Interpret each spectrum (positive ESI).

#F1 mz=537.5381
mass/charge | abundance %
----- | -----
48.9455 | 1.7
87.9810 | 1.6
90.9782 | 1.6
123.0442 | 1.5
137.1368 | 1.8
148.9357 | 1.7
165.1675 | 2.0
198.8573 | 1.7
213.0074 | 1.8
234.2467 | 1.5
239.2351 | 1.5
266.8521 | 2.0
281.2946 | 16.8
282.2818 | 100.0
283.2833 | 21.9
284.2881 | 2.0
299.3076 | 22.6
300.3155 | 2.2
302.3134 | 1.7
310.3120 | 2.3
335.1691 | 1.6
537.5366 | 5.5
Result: Ion formula probably C34H69N2O2+. This scan alone may not settle the call. Observed at 12.2 min.

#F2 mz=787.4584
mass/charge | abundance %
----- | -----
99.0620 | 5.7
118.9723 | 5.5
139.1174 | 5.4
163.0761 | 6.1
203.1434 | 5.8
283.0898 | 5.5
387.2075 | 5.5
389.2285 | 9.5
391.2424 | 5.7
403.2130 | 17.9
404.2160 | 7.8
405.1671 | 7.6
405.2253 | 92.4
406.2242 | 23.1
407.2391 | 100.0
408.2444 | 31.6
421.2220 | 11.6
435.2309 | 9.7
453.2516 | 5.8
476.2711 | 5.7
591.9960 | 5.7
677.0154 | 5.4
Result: Ion formula probably C42H68NaO12+. Observed at 4.9 min.
Peak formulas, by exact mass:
- 453.2516: C24H37O8+
- 403.2130: C23H31O6+
- 203.1434: C14H19O+
- 163.0761: C10H11O2+

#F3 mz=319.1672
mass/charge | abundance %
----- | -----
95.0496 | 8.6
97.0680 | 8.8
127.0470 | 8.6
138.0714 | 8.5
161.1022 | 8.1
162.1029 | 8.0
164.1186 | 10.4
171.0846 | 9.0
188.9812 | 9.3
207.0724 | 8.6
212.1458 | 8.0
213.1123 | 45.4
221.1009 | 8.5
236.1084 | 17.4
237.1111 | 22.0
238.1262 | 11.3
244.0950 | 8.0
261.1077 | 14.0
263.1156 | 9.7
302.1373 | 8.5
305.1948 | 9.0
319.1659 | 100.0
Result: Ion formula probably C18H19N6+. Observed at 13.1 min.

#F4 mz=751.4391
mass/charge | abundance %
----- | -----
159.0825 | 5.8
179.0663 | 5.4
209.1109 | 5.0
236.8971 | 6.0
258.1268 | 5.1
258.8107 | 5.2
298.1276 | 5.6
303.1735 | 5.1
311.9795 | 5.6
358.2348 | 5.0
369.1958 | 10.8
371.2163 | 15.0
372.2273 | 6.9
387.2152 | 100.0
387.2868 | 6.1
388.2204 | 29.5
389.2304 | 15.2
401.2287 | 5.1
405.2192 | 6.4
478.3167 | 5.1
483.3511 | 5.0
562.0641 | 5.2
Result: Ion formula probably C42H64NaO10+. Observed at 6.4 min.
Peak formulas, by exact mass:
- 483.3511: C24H51O9+
- 371.2163: C21H32NaO4+

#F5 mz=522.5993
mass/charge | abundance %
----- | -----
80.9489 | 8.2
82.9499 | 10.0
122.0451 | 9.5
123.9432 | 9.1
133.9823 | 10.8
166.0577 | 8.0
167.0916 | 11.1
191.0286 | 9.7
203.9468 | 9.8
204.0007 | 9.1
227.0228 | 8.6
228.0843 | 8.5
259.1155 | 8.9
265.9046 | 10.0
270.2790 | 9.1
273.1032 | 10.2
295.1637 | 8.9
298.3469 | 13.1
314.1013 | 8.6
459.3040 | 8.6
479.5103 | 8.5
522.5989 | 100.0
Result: Ion formula probably C36H76N+. This scan alone may not settle the call. Observed at 10.8 min.

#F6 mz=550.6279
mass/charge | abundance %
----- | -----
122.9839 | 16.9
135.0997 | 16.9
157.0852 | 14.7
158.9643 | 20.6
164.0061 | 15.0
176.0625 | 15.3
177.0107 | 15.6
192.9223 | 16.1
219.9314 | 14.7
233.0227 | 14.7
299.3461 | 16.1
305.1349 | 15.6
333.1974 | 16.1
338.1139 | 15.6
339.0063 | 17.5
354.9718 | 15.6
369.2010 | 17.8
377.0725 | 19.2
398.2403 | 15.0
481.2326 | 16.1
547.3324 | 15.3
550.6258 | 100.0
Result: Ion formula probably C38H80N+. Much of the strong signal is not assigned to this ion. Observed at 12.6 min.

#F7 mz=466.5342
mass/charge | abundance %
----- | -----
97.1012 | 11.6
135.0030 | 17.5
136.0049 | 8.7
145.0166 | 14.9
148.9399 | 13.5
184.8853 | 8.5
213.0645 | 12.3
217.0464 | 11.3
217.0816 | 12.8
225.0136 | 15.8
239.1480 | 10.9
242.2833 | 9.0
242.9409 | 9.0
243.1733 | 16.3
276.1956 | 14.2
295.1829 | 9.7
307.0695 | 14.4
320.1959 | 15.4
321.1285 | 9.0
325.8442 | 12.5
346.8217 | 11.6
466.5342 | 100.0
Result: Ion formula probably C32H68N+. Much of the strong signal is not assigned to this ion. Observed at 9.2 min.

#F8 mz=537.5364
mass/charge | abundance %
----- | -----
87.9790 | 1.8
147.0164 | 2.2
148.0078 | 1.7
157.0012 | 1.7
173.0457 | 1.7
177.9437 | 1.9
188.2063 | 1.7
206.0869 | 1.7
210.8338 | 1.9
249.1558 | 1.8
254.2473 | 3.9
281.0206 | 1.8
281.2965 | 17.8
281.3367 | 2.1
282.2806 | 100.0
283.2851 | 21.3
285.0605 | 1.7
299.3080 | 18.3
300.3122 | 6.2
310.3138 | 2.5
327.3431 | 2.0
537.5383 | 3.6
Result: [M+H]+ of C34H68N2O2; a weak lead is N-[2-(hexadecanoylamino)ethyl]hexadecanamide, CCCCCCCCCCCCCCCC(=O)NCCNC(=O)CCCCCCCCCCCCCCC or something close to it. Class: Fatty Acyls. Observed at 12.2 min.
Peak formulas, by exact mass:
- 537.5383: precursor
- 299.3080: C18H39N2O+
- 282.2806: C18H36NO+
- 281.2965: C18H37N2+
Chance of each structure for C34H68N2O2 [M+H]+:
- 65% N-[2-(hexadecanoylamino)ethyl]hexadecanamide, CCCCCCCCCCCCCCCC(=O)NCCNC(=O)CCCCCCCCCCCCCCC
- 35% other

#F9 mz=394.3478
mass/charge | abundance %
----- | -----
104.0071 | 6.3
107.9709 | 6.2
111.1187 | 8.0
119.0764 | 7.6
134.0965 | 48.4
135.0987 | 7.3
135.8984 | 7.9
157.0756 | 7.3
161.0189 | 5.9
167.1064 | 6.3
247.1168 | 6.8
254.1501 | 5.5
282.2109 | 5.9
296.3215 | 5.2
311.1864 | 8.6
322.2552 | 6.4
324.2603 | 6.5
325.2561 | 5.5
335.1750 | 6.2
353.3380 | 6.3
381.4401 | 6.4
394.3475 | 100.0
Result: [M+H]+ of C28H43N; a weak lead is DODPA, CC(C)(C)CC(C)(C)c1ccc(Nc2ccc(C(C)(C)CC(C)(C)C)cc2)cc1 or something close to it. Observed at 9.8 min.

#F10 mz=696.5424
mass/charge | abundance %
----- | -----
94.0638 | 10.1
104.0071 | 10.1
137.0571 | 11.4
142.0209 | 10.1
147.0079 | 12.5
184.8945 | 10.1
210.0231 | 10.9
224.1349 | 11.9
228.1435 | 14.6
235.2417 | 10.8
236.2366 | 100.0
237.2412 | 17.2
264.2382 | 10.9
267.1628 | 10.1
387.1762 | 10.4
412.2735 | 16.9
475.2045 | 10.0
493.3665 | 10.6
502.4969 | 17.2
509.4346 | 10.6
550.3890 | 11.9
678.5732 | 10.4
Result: Ion formula C40H74NO8+; adduct and structure open. This scan alone may not settle the call. Observed at 10.0 min.
Peak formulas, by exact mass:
- 502.4969: C34H64NO+
- 236.2366: C16H30N+
- 235.2417: C17H31+
- 210.0231: C5H8NO8+

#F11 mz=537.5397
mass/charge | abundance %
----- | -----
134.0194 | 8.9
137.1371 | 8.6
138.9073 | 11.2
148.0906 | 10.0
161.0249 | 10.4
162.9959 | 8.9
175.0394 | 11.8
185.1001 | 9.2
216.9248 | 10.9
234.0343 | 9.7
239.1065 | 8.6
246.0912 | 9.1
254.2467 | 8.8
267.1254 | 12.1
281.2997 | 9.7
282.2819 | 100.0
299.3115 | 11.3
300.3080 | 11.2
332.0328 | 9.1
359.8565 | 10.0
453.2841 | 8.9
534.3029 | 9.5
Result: Ion formula probably C34H69N2O2+. This scan alone may not settle the call. Observed at 12.1 min.

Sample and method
Species: Porites
Acquired on: maXis
Study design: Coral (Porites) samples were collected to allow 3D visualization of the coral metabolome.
Run details: material: coral tissue
Dataset: 3D Coral Metabolomics
Keywords: coral
